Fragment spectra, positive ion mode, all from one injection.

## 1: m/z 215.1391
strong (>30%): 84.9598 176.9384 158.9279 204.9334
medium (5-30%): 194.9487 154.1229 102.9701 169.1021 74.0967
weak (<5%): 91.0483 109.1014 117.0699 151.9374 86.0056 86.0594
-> The ion is C10H19N2O3+. This scan alone may not settle the call. Much of the strong signal is not assigned to this ion. RT 158 s.

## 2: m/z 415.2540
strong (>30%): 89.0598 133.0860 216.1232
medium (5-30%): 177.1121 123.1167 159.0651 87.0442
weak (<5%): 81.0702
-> Likely Nonaethylene glycol, OCCOCCOCCOCCOCCOCCOCCOCCOCCO (C18H38O10, [M+H]+). Estimated probability 0.72. RT 158 s.
Candidates for C18H38O10 [M+H]+, with the chance of each: Nonaethylene glycol, OCCOCCOCCOCCOCCOCCOCCOCCOCCO (72%); something else (28%)
Peak assignments: 87.0442 C4H7O2+; 89.0598 C4H9O2+; 123.1167 C9H15+; 133.0860 C6H13O3+; 159.0651 C7H11O4+; 177.1121 C8H17O4+

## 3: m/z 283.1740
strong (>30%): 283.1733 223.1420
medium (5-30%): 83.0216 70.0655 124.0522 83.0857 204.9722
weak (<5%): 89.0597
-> Low-mass fragments fit 89.0597 C4H9O2+, 83.0857 C6H11+, 70.0655 C4H8N+. No confident formula. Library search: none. RT 159 s.

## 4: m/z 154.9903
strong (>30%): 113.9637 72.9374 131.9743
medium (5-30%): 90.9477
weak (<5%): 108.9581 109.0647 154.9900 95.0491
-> Reads as inorganic or metal-containing ion. Estimated probability 0.80. RT 162 s.

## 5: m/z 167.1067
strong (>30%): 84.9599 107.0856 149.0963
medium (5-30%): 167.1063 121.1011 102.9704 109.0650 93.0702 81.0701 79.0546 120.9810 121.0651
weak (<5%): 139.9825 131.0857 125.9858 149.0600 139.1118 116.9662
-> The ion is C10H15O2+. Estimated probability 1.00. RT 163 s.
Peak assignments: 79.0546 C6H7+ (loss of C4H8O2); 81.0701 C6H9+ (loss of C4H6O2); 93.0702 C7H9+ (loss of C3H6O2); 107.0856 C8H11+ (loss of C2H4O2); 109.0650 C7H9O+ (loss of C3H6O); 121.0651 C8H9O+ (loss of C2H6O); 121.1011 C9H13+ (loss of CH2O2); 149.0963 C10H13O+ (loss of H2O); 167.1063 C10H15O2+ precursor

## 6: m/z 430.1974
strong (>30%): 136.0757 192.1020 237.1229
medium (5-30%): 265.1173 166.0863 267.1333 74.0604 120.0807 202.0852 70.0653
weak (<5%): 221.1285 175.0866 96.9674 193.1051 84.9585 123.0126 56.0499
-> [M+H]+ of C22H27N3O6; probably Tyr-Thr-Phe, CC(O)C(NC(=O)C(N)Cc1ccc(O)cc1)C(=O)NC(Cc1ccccc1)C(=O)O or a near isomer. Class: Carboxylic acids and derivatives. Estimated probability 0.76. RT 165 s.
Candidates for C22H27N3O6 [M+H]+, with the chance of each: Tyr-Thr-Phe, CC(O)C(NC(=O)C(N)Cc1ccc(O)cc1)C(=O)NC(Cc1ccccc1)C(=O)O (76%); something else (24%)
Peak assignments: 70.0653 C4H8N+; 74.0604 C3H8NO+; 120.0807 C8H10N+; 136.0757 C8H10NO+; 166.0863 C9H12NO2+; 192.1020 C11H14NO2+; 221.1285 C12H17N2O2+; 237.1229 C12H17N2O3+; 267.1333 C13H19N2O4+

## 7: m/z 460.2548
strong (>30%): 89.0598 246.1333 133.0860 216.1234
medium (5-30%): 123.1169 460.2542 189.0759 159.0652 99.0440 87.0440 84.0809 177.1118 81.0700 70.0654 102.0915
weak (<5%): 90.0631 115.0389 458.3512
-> Tentative composition C22H38NO9+. This scan alone may not settle the call. Estimated probability 0.71. RT 166 s.
Peak assignments: 70.0654 C4H8N+; 81.0700 C6H9+; 84.0809 C5H10N+; 87.0440 C4H7O2+; 89.0598 C4H9O2+; 99.0440 C5H7O2+; 102.0915 C5H12NO+; 123.1169 C9H15+; 133.0860 C6H13O3+; 159.0652 C7H11O4+; 177.1118 C8H17O4+; 189.0759 C8H13O5+; 216.1234 C10H18NO4+; 246.1333 C11H20NO5+; 460.2542 C22H38NO9+ precursor

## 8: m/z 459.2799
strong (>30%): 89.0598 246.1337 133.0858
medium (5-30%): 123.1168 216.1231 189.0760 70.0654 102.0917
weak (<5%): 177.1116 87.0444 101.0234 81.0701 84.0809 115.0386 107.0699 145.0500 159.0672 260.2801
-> Likely decaethylene glycol, OCCOCCOCCOCCOCCOCCOCCOCCOCCOCCO (C20H42O11, [M+H]+). Class: Organooxygen compounds. Estimated probability 0.75. RT 166 s.
Candidates for C20H42O11 [M+H]+, with the chance of each: decaethylene glycol, OCCOCCOCCOCCOCCOCCOCCOCCOCCOCCO (75%); something else (25%)
Peak assignments: 87.0444 C4H7O2+; 89.0598 C4H9O2+; 123.1168 C9H15+; 133.0858 C6H13O3+; 177.1116 C8H17O4+; 189.0760 C8H13O5+

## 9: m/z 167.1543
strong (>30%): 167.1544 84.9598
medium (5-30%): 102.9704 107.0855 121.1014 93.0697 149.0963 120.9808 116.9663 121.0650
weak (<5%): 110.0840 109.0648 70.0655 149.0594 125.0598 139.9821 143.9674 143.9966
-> Tentative composition C10H19N2+. The call may need more than this one scan. RT 166 s.

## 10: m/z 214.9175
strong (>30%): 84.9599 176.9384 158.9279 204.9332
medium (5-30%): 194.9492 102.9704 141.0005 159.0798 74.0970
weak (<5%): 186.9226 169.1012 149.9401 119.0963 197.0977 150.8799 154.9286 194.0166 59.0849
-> Reads as inorganic or metal-containing ion. Estimated probability 0.80. RT 170 s.

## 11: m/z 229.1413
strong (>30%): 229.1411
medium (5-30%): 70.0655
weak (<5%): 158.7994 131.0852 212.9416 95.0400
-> Low-mass fragments fit 70.0655 C4H8N+. Possible markers: 70.0655 (proline immonium). No confident formula. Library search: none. RT 173 s.

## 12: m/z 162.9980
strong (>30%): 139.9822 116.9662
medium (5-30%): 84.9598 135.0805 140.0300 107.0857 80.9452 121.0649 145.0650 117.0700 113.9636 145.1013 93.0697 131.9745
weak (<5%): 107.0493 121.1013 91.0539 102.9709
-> Reads as inorganic or metal-containing ion. Estimated probability 0.80. RT 174 s.

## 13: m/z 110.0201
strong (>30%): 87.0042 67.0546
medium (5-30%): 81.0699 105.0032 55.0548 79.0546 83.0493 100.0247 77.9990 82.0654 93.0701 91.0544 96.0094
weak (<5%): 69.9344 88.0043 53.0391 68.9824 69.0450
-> Reads as magnesium adduct ion (MgC2H4N3O+). This scan alone may not settle the call. Estimated probability 0.89. RT 177 s.

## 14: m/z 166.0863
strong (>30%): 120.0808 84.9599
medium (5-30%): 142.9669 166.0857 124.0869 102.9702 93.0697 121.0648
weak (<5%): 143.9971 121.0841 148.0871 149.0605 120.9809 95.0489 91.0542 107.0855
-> Likely Phenylalanine, NC(Cc1ccccc1)C(=O)O (C9H11NO2, [M+H]+). Class: Carboxylic acids and derivatives. Estimated probability 0.84. RT 178 s.
Candidates for C9H11NO2 [M+H]+, with the chance of each: Phenylalanine, NC(Cc1ccccc1)C(=O)O (84%); something else (16%)
Peak assignments: 93.0697 C7H9+ (loss of C2H3NO2); 120.0808 C8H10N+ phenylalanine immonium; 121.0648 C8H9O+ (loss of CH3NO); 166.0857 C9H12NO2+ precursor

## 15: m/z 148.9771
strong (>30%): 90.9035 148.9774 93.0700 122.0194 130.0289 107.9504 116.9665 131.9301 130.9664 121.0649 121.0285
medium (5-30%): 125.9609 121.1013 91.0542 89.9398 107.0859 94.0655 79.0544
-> Precursor loses H2O to 130.9664. No confident formula. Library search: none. RT 179 s.

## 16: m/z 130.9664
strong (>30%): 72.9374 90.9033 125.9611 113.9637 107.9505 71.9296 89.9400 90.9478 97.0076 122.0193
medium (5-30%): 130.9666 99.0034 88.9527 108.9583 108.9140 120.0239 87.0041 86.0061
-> Reads as iron adduct ion (FeC2H5NO2+). Estimated probability 0.97. RT 179 s.

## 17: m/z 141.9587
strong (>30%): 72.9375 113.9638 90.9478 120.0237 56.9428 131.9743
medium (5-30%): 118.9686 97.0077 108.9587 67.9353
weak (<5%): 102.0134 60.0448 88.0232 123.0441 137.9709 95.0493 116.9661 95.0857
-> Reads as inorganic or metal-containing ion. Estimated probability 0.80. RT 180 s.

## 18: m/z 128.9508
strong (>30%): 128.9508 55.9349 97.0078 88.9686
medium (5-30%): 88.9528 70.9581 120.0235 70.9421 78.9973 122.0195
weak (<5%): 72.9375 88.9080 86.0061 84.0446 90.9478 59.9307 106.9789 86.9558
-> Reads as inorganic or metal-containing ion. Estimated probability 0.80. RT 181 s.

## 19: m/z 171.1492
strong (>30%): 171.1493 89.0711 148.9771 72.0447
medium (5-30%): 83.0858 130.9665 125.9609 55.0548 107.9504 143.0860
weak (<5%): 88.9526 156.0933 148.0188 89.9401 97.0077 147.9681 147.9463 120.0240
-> [M+H]+ of C9H18N2O; a weak lead is 3-Cyclohexyl-1,1-dimethylurea, CN(C)C(=O)NC1CCCCC1 or something close to it. Estimated probability 0.56. RT 187 s.
Candidates for C9H18N2O [M+H]+, with the chance of each: 3-Cyclohexyl-1,1-dimethylurea, CN(C)C(=O)NC1CCCCC1 (30%); something else (70%)
Peak assignments: 55.0548 C4H7+; 72.0447 C3H6NO+ (loss of C6H13N); 83.0858 C6H11+ (loss of C3H8N2O); 89.0711 C3H9N2O+ (loss of C6H10); 171.1493 C9H19N2O+ precursor

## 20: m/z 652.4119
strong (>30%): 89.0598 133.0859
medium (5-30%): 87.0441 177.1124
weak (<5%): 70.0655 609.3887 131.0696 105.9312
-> Likely HO-PEG14-OH, OCCOCCOCCOCCOCCOCCOCCOCCOCCOCCOCCOCCOCCOCCO (C28H58O15, [M+NH4]+). Class: Organooxygen compounds. Estimated probability 0.86. RT 188 s.
Candidates for C28H58O15 [M+NH4]+, with the chance of each: HO-PEG14-OH, OCCOCCOCCOCCOCCOCCOCCOCCOCCOCCOCCOCCOCCOCCO (86%); something else (14%)
Peak assignments: 87.0441 C4H7O2+; 89.0598 C4H9O2+; 133.0859 C6H13O3+; 177.1124 C8H17O4+

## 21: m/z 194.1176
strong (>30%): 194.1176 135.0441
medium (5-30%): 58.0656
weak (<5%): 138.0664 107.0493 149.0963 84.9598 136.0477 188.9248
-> Tentatively (4-carboxyphenyl)methyl-trimethylazanium, C[N+](C)(C)Cc1ccc(C(=O)O)cc1 (C11H16NO2, [M]+). Estimated probability 0.57. RT 188 s.
Candidates for C11H16NO2 [M]+, with the chance of each: (4-carboxyphenyl)methyl-trimethylazanium, C[N+](C)(C)Cc1ccc(C(=O)O)cc1 (57%); (3-carboxyphenyl)methyl-trimethylazanium, C[N+](C)(C)Cc1cccc(C(=O)O)c1 (6%); something else (37%)
Peak assignments: 58.0656 C3H8N+; 107.0493 C7H7O+ (loss of C4H9NO); 135.0441 C8H7O2+ (loss of C3H9N); 149.0963 C10H13O+ (loss of CH3NO); 194.1176 C11H16NO2+ precursor

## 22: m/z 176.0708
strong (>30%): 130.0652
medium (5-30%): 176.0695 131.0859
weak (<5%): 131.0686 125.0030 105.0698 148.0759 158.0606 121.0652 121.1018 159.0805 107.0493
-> Likely Indole-3-acetic acid, O=C(O)Cc1c[nH]c2ccccc12 (C10H9NO2, [M+H]+). Class: Indoles and derivatives. Estimated probability 0.74. RT 190 s.
Candidates for C10H9NO2 [M+H]+, with the chance of each: Indole-3-acetic acid, O=C(O)Cc1c[nH]c2ccccc12 (74%); something else (26%)
Peak assignments: 130.0652 C9H8N+ indolylmethyl (quinolinium); 176.0695 C10H10NO2+ precursor

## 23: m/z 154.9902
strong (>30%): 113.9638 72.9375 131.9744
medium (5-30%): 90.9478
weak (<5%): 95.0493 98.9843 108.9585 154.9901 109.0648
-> Reads as inorganic or metal-containing ion. Estimated probability 0.80. RT 193 s.

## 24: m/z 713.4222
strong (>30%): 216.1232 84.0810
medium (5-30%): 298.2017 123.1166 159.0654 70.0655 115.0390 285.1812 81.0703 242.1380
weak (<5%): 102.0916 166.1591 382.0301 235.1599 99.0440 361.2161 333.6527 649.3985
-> Tentative composition C36H61N2O12+. Estimated probability 0.67. RT 194 s.
Peak assignments: 70.0655 C4H8N+; 81.0703 C6H9+; 84.0810 C5H10N+; 102.0916 C5H12NO+; 115.0390 C5H7O3+; 123.1166 C9H15+; 159.0654 C7H11O4+; 166.1591 C11H20N+; 216.1232 C10H18NO4+; 242.1380 C12H20NO4+; 285.1812 C14H25N2O4+; 298.2017 C16H28NO4+

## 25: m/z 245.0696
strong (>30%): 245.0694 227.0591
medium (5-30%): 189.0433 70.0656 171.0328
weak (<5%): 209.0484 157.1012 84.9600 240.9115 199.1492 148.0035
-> Reads as metal adduct ion. Estimated probability 0.92. RT 195 s.

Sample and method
MS platform: Q Exactive
Study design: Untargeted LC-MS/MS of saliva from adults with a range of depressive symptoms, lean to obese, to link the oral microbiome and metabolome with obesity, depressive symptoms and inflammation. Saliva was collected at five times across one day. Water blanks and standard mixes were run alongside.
Run type: blank
Title: SEED - Saliva Dataset
Keywords: saliva, human, SEED
